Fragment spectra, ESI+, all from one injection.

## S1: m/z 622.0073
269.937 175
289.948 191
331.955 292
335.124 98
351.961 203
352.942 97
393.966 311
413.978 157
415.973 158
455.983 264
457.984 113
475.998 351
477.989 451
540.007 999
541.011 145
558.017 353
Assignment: Reads as inorganic or metal-containing ion. A better scan would help confirm this. tR 7.5 min.

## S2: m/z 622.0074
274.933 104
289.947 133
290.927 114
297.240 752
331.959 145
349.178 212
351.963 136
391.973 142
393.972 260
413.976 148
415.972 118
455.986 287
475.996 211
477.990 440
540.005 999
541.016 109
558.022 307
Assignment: Reads as inorganic or metal-containing ion. A better scan would help confirm this. tR 8.1 min.

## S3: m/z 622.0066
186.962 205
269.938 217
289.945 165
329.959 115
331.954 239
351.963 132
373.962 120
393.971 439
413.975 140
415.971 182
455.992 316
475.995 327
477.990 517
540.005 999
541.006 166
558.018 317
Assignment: Reads as inorganic or metal-containing ion. A better scan would help confirm this. tR 8.8 min.

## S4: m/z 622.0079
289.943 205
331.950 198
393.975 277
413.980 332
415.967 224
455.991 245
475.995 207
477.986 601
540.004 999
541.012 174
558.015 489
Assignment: Reads as inorganic or metal-containing ion. A better scan would help confirm this. tR 9.4 min.

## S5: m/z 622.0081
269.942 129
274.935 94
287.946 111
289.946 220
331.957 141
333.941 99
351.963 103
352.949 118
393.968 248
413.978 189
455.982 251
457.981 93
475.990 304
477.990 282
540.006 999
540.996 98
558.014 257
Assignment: Reads as inorganic or metal-containing ion. A better scan would help confirm this. tR 10.0 min.

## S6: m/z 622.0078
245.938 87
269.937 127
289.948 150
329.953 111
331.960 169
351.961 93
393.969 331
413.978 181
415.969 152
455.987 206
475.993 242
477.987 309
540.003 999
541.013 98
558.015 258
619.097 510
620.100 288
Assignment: Reads as inorganic or metal-containing ion. A better scan would help confirm this. tR 10.1 min.

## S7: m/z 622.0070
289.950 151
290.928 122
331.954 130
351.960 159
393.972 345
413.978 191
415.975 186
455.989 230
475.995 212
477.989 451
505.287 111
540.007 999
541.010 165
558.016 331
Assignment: Reads as inorganic or metal-containing ion. A better scan would help confirm this. tR 10.7 min.

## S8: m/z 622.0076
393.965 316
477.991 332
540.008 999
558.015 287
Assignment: Reads as inorganic or metal-containing ion. A better scan would help confirm this. tR 13.2 min.

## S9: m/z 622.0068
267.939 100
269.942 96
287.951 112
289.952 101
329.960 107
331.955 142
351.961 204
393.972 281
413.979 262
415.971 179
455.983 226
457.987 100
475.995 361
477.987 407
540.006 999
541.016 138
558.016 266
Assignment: Reads as inorganic or metal-containing ion. A better scan would help confirm this. tR 13.3 min.

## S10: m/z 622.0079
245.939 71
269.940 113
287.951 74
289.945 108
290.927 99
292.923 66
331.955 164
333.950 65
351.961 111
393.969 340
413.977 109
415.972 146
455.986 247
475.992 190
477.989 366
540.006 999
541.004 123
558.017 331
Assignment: Reads as inorganic or metal-containing ion. A better scan would help confirm this. tR 13.4 min.

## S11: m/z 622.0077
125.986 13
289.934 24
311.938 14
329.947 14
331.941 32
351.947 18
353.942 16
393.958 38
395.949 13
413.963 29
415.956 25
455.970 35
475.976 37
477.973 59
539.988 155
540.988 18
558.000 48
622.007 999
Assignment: Reads as inorganic or metal-containing ion. tR 14.0 min.

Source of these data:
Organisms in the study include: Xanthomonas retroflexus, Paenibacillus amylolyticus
Mass spectrometer: microTOF LC
Medium: 50% tryptic soy agar
Extract: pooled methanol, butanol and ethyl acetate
Time: 24 h
Title: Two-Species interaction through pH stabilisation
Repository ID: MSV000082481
